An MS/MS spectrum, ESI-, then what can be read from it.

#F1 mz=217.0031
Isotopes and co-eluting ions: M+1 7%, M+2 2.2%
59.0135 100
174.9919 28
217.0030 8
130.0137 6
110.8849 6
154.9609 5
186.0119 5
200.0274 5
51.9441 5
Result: Mass differences fit C2H2O to 174.9919. Candidate ion formulas, none certain: C4H11O6P2- (34% of fragment height). It comes off at 847 s. CE 35.

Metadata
Species: Vibrio cholerae
Acquired on: Thermo Fusion Orbitrap
Study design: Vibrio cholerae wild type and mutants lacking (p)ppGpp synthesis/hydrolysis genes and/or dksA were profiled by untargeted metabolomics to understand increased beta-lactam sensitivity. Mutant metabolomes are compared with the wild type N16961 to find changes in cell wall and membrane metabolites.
This injection: material: bacterial cells; method: hilic neg; strain: N16961 background; factor: mutanat; sample source: Bacterial origin
Project: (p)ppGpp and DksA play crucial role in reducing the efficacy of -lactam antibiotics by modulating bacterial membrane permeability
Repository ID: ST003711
